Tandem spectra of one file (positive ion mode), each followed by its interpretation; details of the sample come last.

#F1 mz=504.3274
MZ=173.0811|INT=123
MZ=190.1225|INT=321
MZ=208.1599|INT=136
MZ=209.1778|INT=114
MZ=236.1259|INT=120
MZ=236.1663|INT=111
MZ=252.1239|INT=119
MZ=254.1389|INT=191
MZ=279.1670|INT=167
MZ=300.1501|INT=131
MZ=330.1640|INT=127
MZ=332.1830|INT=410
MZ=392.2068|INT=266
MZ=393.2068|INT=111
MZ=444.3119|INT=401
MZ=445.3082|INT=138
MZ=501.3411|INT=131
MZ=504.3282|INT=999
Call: Ion C27H47NNaO6+, likely [M+Na]+ of C27H47NO6; structure open. This scan alone may not settle the call. Confidence 0.85. Retention time: 504 s.
Fragment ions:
173.0811 C8H13O4+
190.1225 C12H16NO+
236.1259 C11H19NNaO3+
252.1239 C13H18NO4+
254.1389 C13H20NO4+
332.1830 C17H27NNaO4+
444.3119 C27H42NO4+ loss of H5NaO2
504.3282 C27H47NNaO6+ precursor

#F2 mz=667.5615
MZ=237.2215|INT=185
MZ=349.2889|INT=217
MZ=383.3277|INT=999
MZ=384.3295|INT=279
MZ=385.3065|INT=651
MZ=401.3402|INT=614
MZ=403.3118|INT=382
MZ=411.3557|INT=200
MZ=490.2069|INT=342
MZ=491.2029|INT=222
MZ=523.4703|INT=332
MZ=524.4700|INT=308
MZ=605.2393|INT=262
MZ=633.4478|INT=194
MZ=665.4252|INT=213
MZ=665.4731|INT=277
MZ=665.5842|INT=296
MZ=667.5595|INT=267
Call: Best ion formula, uncertain: C39H75N2O6+. This scan alone may not settle the call. Retention time: 513 s.

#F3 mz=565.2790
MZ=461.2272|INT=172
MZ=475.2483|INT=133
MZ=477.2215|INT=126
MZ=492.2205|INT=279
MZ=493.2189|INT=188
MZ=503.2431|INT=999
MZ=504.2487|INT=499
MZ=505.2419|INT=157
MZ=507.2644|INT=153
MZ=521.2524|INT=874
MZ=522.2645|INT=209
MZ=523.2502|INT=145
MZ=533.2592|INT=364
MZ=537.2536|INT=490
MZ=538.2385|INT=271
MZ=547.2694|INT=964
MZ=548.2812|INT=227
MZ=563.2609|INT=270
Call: Best ion formula, uncertain: C33H41O8+. Confidence 0.56. Retention time: 514 s.
Fragment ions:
475.2483 C30H35O5+ loss of C3H6O3
503.2431 C31H35O6+ loss of C2H6O2
521.2524 C31H37O7+ loss of C2H4O
547.2694 C33H39O7+ loss of H2O

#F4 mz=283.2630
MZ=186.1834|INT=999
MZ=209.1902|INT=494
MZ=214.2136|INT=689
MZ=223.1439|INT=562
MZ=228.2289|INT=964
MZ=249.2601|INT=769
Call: Best ion formula, uncertain: C18H35O2+. Some main peaks are unassigned, so the spectrum may be mixed. Retention time: 515 s.

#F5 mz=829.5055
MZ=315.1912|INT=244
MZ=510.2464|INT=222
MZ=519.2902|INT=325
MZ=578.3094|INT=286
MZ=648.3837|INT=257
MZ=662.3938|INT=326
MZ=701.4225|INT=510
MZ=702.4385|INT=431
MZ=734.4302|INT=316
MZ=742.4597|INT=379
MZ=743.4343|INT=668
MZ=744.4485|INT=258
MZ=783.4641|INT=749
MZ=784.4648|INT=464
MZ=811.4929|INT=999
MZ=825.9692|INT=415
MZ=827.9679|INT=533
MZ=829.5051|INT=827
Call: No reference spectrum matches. No formula scored well. Neutral losses: H2O to 811.4929, C2H6O to 783.4641. Retention time: 518 s.

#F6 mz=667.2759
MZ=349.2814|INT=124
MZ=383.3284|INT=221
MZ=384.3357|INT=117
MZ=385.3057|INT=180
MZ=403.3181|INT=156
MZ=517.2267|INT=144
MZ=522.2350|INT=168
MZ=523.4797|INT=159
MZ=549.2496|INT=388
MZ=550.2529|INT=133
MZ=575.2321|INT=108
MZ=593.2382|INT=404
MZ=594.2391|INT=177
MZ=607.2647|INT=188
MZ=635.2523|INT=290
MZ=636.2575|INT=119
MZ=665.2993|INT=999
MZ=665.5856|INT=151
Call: Best ion formula, uncertain: C37H39N4O8+. This scan alone may not settle the call. Retention time: 518 s.

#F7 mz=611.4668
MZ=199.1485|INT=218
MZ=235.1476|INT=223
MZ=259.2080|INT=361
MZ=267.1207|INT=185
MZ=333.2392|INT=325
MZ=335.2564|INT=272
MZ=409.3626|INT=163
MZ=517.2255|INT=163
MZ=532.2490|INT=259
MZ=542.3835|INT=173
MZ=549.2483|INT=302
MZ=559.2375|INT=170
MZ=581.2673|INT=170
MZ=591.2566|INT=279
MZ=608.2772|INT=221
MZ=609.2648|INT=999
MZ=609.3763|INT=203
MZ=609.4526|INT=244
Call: Best ion formula, uncertain: C39H63O5+. Some main peaks are unassigned, so the spectrum may be mixed. Retention time: 519 s.

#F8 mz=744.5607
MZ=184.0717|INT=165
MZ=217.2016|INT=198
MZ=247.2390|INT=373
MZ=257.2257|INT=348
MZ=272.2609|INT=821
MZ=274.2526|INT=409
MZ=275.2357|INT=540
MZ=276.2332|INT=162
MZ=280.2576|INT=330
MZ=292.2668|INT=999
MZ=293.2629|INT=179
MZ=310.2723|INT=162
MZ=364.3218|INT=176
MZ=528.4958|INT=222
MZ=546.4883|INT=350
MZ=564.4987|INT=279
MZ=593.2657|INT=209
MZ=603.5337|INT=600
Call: Ion formula C41H78NO10+; adduct and structure open. Retention time: 521 s.

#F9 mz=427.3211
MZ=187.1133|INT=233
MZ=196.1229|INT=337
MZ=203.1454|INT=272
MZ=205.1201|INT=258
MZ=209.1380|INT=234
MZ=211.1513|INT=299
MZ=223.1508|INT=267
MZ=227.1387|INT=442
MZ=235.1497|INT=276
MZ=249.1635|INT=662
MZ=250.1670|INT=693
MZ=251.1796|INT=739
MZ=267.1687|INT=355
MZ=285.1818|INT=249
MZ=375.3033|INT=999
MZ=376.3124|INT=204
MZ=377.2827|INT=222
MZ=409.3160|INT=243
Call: Best ion formula, uncertain: C28H43O3+. Some main peaks are unassigned, so the spectrum may be mixed. Retention time: 525 s.

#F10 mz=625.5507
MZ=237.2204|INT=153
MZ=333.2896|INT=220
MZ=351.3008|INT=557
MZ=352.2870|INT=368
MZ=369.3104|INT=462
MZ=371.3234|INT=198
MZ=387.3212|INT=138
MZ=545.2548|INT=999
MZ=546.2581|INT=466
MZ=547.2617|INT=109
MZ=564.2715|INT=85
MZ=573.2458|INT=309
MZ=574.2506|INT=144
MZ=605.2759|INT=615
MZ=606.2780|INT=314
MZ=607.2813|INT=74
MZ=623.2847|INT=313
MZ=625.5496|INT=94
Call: Ion formula C37H73N2O5+; adduct and structure open. Some main peaks are unassigned, so the spectrum may be mixed. Retention time: 529 s.

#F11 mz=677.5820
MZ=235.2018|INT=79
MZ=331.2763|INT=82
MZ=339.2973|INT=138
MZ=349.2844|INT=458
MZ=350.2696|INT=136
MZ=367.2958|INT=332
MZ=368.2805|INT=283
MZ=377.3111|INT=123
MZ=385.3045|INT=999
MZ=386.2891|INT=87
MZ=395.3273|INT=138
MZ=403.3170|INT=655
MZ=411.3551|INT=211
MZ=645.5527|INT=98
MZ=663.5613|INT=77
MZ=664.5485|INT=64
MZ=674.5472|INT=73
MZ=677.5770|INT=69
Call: [M+H]+ of C41H76N2O5; a weak lead is CCCCCC=CCC=CCCCCCCCCCC(=O)OC(CCCCCCCC)CCCCCCC(=O)NC(CCCN)C(=O)O or something close to it. This scan alone may not settle the call. Confidence 0.51. Retention time: 530 s.
Candidates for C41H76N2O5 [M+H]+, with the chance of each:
0.22 CCCCCC=CCC=CCCCCCCCCCC(=O)OC(CCCCCCCC)CCCCCCC(=O)NC(CCCN)C(=O)O
0.03 CCCCCC=CCC=CCCCCCCCCCC(=O)OC(CCCCCCC)CCCCCCCC(=O)NC(CCCN)C(=O)O (in silico)
0.75 not listed
Fragment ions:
235.2018 C11H27N2O3+
349.2844 C21H37N2O2+
350.2696 C21H36NO3+
367.2958 C21H39N2O3+
368.2805 C21H38NO4+
385.3045 C21H41N2O4+
386.2891 C21H40NO5+
395.3273 C23H43N2O3+
403.3170 C21H43N2O5+
677.5770 C41H77N2O5+ precursor

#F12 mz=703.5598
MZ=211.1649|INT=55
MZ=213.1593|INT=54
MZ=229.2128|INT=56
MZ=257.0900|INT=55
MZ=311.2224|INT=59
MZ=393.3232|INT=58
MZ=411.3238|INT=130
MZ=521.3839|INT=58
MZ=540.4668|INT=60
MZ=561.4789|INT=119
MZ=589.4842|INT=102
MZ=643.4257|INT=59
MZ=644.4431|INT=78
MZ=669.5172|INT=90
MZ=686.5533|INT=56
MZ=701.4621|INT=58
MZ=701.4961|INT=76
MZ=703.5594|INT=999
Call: Best ion formula, uncertain: C40H76N2NaO6+. Another ion of the same compound would help confirm this. Confidence 0.77. Retention time: 532 s.
Fragment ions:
213.1593 C11H21N2O2+
311.2224 C18H31O4+
393.3232 C24H43NO3+•
411.3238 C26H44NaO2+
521.3839 C31H53O6+
561.4789 C38H61N2O+
589.4842 C37H65O5+
686.5533 C40H75N2NaO5+•
703.5594 C40H76N2NaO6+ precursor

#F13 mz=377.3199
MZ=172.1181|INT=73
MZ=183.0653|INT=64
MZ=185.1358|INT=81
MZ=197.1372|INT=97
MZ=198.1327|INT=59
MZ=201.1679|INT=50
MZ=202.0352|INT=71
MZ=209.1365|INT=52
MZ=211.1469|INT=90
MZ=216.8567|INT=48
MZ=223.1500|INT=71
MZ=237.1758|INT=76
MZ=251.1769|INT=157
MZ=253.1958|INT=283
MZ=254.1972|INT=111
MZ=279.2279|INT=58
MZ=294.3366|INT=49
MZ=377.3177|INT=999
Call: Best ion formula, uncertain: C28H41+. Retention time: 535 s.

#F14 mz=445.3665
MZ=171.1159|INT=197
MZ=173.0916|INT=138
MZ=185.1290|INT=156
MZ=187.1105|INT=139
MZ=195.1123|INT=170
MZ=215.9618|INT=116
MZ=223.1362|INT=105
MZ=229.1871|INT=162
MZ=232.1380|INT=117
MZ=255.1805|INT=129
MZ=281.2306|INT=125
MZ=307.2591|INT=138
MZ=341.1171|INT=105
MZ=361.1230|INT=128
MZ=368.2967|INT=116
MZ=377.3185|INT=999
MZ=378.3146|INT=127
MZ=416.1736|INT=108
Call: Ion formula C29H49O3+; adduct and structure open. Some main peaks are unassigned, so the spectrum may be mixed. Retention time: 535 s.

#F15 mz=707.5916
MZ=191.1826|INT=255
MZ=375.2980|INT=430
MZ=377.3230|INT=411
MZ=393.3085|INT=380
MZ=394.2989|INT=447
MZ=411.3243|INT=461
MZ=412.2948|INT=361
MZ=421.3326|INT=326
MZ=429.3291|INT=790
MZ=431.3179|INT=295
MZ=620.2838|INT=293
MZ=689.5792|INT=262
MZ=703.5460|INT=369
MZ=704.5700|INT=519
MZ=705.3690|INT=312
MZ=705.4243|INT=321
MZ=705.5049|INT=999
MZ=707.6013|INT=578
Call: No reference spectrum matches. No formula scored well. Neutral losses: H2O to 689.5792. Retention time: 535 s.

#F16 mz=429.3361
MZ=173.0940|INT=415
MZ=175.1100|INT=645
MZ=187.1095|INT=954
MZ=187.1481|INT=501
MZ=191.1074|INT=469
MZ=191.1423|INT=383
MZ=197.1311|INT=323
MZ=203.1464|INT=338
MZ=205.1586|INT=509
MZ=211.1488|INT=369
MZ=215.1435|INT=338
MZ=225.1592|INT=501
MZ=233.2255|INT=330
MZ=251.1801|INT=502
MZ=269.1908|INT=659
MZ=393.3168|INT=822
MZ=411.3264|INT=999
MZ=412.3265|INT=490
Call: Ion formula C28H45O3+; adduct and structure open. Retention time: 537 s.

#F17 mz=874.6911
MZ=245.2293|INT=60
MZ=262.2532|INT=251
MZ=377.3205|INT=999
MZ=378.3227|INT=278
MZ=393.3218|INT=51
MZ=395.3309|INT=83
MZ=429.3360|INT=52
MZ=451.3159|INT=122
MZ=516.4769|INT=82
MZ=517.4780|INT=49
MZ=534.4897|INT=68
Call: Best ion formula, uncertain: C56H92NO6+. This scan alone may not settle the call. Confidence 0.82. Retention time: 537 s.
Fragment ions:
262.2532 C18H32N+
377.3205 C28H41+
393.3218 C21H45O6+
395.3309 C28H43O+
429.3360 C28H45O3+
516.4769 C34H62NO2+
517.4780 C38H61+
534.4897 C34H64NO3+

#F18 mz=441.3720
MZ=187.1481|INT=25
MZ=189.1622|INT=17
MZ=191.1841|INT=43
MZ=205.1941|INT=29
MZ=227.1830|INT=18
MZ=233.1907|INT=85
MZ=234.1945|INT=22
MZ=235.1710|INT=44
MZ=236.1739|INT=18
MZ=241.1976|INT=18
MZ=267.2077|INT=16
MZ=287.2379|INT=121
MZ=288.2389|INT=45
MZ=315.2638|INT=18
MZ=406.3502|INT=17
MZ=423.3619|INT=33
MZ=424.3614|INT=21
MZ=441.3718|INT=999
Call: Ion formula C30H49O2+; adduct and structure open. This scan alone may not settle the call. Retention time: 538 s.

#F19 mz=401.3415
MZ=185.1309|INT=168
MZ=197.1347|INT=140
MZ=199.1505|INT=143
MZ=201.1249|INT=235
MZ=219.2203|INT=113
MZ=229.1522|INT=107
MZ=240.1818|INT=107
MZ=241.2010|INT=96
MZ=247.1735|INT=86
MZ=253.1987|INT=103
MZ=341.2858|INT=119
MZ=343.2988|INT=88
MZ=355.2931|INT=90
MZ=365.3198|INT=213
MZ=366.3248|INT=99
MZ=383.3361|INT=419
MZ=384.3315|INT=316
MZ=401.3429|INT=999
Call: Best ion formula, uncertain: C27H45O2+. Retention time: 539 s.

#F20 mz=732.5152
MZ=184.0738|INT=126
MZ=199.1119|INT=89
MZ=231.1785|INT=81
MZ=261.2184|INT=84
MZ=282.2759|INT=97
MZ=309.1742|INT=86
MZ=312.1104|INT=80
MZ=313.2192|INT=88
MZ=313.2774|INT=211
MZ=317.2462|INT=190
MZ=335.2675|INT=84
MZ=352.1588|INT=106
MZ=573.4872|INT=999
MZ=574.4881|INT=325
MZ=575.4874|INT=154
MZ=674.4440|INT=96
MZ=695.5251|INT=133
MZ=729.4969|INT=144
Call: Best ion formula, uncertain: C39H75NO9P+. Likely class: Glycerophospholipids. Confidence 0.85. Retention time: 539 s.
Fragment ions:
184.0738 C5H15NO4P+
199.1119 C14H15O+
313.2774 C22H35N+•
317.2462 C21H33O2+
573.4872 C37H65O4+

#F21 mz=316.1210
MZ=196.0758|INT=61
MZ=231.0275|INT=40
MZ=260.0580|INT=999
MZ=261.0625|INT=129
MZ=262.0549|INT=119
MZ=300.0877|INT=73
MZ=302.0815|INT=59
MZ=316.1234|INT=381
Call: Tentatively Bumetrizole, Cc1cc(-n2nc3ccc(Cl)cc3n2)c(O)c(C(C)(C)C)c1 (C17H18ClN3O, [M+H]+). This scan alone may not settle the call. Confidence 0.58. Retention time: 543 s.
Candidates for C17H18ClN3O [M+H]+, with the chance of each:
0.58 Bumetrizole, Cc1cc(-n2nc3ccc(Cl)cc3n2)c(O)c(C(C)(C)C)c1
0.42 not listed
Fragment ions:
196.0758 C13H10NO+
260.0580 C13H11ClN3O+ loss of C4H8
316.1234 C17H19ClN3O+ precursor

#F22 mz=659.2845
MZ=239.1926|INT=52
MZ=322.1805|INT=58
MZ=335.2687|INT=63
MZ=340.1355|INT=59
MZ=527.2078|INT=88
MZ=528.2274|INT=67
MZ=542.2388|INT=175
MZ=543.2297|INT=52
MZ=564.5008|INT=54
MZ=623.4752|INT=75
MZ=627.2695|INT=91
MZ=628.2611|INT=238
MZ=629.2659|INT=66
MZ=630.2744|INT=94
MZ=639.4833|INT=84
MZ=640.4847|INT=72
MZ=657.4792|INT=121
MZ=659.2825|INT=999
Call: Best ion formula, uncertain: C37H40N4NaO6+. This scan alone may not settle the call. Retention time: 545 s.

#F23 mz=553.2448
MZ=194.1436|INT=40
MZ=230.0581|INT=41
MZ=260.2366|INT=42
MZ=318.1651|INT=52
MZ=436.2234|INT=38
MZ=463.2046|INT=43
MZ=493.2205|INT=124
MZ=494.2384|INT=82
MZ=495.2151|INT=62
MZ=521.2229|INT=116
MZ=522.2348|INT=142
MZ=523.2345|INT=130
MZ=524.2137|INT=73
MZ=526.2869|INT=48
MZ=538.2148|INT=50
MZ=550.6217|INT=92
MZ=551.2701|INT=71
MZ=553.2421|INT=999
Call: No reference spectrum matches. No formula scored well. Neutral losses: CH2O to 523.2345. Retention time: 546 s.

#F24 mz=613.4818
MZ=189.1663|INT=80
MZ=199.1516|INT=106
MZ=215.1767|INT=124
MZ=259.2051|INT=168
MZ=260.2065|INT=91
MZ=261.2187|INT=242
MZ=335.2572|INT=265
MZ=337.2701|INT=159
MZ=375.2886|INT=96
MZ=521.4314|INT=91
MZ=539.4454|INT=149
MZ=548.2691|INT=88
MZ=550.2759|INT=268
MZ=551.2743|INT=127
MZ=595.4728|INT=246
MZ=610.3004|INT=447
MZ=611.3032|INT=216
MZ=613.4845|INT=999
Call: Best ion formula, uncertain: C39H65O5+. Retention time: 548 s.

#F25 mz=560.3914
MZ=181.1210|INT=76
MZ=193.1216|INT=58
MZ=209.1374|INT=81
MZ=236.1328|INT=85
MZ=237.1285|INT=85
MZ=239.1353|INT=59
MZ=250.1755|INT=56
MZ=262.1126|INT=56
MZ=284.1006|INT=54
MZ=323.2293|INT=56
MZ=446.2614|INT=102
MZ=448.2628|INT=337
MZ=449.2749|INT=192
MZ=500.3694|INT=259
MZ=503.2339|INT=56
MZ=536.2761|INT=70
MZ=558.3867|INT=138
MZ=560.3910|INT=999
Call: Ion formula C31H55NNaO6+; adduct and structure open. This scan alone may not settle the call. Retention time: 549 s.

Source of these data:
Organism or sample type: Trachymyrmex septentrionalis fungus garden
Mass spectrometer: maXis
Extract: dichloromethane/methanol
Material: fungus garden
Method: C18 reversed phase, ESI, maXis Q-TOF
Study: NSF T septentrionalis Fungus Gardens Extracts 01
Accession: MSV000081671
